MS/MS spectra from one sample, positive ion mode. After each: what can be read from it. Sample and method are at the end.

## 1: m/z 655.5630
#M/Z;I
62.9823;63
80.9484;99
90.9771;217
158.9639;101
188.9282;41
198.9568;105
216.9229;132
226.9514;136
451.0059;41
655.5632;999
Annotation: Reads as inorganic or metal-containing ion. Eluted at 4488 s.

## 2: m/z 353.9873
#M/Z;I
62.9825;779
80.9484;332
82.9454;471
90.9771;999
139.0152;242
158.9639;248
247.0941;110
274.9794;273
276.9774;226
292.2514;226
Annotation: Reads as inorganic or metal-containing ion. Eluted at 4489 s.

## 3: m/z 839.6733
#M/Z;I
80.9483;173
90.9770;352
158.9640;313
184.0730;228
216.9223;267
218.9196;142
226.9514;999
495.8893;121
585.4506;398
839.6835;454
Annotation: Ion formula probably C51H92NaO7+. Much of the strong signal is not assigned to this ion. Eluted at 4490 s.

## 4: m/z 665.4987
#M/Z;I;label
90.9770;113;
130.0030;209;
148.0133;999;C2H8NNaO3P+
158.9644;76;
198.9565;70;
226.9508;86;
540.4749;608;C34H63NNaO2+
541.4762;107;
558.4853;828;
559.4880;116;
Annotation: Ion formula probably C36H71N2NaO5P+. Another ion of the same compound would help confirm this. Eluted at 4491 s.

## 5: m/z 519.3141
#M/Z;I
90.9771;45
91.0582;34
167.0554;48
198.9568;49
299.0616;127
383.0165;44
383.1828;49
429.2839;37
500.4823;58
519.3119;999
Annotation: No annotation. Eluted at 4492 s.

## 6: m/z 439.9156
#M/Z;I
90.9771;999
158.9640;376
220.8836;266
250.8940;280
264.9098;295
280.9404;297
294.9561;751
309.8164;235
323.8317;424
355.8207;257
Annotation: Reads as inorganic or metal-containing ion. Eluted at 4493 s.

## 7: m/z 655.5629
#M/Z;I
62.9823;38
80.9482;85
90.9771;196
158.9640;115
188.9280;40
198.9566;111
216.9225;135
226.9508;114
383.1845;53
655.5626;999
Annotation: Reads as inorganic or metal-containing ion. Eluted at 4493 s.

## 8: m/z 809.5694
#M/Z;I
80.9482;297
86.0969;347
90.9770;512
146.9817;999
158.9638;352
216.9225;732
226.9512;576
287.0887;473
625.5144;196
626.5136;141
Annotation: Small ions: 86.0969 C5H12N+. Eluted at 4494 s.

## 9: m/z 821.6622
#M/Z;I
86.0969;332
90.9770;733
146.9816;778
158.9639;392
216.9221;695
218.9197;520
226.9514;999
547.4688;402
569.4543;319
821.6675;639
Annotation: Small ions: 86.0969 C5H12N+. Eluted at 4494 s.

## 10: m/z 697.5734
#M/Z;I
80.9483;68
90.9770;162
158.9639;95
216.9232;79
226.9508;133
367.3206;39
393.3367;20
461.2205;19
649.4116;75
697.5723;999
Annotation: Reads as inorganic or metal-containing ion. Eluted at 4495 s.

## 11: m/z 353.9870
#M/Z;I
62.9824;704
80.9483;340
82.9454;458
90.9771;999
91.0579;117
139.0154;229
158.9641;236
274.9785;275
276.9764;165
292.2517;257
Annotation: Reads as inorganic or metal-containing ion. Eluted at 4495 s.

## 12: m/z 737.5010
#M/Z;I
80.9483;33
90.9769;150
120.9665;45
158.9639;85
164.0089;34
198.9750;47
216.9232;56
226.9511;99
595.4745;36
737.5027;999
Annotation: No confident match or formula. Eluted at 4495 s.

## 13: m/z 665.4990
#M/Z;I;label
90.9770;89;
130.0029;217;
148.0133;999;C2H8NNaO3P+
158.9637;65;
198.9565;78;
226.9516;80;
540.4750;574;C34H63NNaO2+
541.4787;86;
558.4853;748;
559.4891;109;
Annotation: C36H71N2NaO5P+; most likely C36H71N2O5P as [M+Na]+. No structure assigned. Another ion of the same compound would help confirm this. Eluted at 4496 s.

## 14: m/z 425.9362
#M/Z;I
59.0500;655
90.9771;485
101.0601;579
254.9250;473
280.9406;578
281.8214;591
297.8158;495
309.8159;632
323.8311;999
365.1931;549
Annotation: Reads as inorganic or metal-containing ion. Eluted at 4497 s.

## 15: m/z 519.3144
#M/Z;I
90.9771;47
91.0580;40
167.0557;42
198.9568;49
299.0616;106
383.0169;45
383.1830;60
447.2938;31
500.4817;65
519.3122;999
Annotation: Not annotated. Eluted at 4498 s.

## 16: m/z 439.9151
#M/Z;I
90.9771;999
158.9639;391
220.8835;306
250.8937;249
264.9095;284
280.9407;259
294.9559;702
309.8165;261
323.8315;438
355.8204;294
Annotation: Reads as inorganic or metal-containing ion. Eluted at 4498 s.

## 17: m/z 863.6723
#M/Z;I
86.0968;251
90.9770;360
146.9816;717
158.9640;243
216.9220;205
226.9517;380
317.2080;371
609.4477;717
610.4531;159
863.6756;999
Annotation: Small ions: 86.0968 C5H12N+. Often a marker: 86.0968 (leucine or isoleucine immonium); isomers are possible. Eluted at 4499 s.

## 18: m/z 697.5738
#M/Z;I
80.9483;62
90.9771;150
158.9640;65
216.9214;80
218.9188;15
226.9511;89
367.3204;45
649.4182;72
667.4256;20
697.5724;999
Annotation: Reads as inorganic or metal-containing ion. Eluted at 4500 s.

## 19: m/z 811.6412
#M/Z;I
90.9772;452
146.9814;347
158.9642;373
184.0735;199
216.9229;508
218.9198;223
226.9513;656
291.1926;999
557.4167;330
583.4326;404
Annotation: No confident match or formula. Eluted at 4501 s.

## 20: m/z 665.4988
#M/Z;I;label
90.9770;121;
130.0029;212;
148.0132;999;C2H8NNaO3P+
198.9561;87;
226.9512;103;
540.4750;579;C34H63NNaO2+
541.4776;83;
548.6785;61;
558.4851;904;
559.4872;119;
Annotation: C36H71N2NaO5P+; most likely C36H71N2O5P as [M+Na]+. No structure assigned. Another ion of the same compound would help confirm this. Eluted at 4502 s.

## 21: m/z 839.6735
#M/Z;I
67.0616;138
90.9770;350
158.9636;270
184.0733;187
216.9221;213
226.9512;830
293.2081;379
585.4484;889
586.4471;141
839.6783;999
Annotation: Ion formula probably C51H92NaO7+. Eluted at 4502 s.

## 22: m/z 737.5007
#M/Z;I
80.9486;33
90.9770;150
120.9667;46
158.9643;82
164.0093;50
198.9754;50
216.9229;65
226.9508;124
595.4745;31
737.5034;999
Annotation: No confident match or formula. Eluted at 4503 s.

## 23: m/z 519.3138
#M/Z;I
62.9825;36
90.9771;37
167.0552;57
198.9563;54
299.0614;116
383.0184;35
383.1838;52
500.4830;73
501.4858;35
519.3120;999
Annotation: No confident match or formula. Eluted at 4504 s.

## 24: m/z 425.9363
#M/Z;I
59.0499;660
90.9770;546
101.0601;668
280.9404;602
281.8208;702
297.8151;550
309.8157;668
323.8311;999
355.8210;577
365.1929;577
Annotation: Reads as inorganic or metal-containing ion. Eluted at 4504 s.

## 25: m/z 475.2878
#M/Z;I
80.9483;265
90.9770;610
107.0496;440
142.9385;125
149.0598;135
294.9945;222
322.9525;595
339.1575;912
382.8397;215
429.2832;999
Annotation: Precursor loses CH2O2 to 429.2832. Small ions: 107.0496 C7H7O+. Eluted at 4504 s.

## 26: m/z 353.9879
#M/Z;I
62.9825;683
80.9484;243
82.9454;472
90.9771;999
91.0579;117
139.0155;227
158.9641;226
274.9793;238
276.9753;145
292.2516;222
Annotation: Reads as inorganic or metal-containing ion. Eluted at 4505 s.

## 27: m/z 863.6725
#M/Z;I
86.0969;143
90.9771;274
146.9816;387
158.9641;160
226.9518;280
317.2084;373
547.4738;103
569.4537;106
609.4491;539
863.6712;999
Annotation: Small ions: 86.0969 C5H12N+. Often a marker: 86.0969 (leucine or isoleucine immonium); isomers are possible. Eluted at 4505 s.

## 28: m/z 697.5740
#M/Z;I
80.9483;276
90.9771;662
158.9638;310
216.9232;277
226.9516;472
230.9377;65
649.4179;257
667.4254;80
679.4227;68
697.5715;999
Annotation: Reads as inorganic or metal-containing ion. Eluted at 4506 s.

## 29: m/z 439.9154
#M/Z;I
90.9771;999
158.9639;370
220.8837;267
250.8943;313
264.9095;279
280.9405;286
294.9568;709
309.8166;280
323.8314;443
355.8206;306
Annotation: Reads as inorganic or metal-containing ion. Eluted at 4507 s.

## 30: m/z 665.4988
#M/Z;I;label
90.9770;97;
130.0029;199;
148.0133;999;C2H8NNaO3P+
158.9638;51;
198.9565;82;
226.9515;84;
540.4747;562;C34H63NNaO2+
541.4784;91;
558.4852;763;
559.4880;122;
Annotation: C36H71N2NaO5P+; most likely C36H71N2O5P as [M+Na]+. No structure assigned. Another ion of the same compound would help confirm this. Eluted at 4507 s.

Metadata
Source: Bathymodiolus azoricus
Mass spectrometer: Q Exactive
Preparation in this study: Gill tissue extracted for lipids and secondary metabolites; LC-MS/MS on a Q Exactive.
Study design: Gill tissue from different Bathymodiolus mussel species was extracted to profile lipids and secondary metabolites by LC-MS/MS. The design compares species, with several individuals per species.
This injection: material: gill tissue
Data set: Bathymodiolus comp
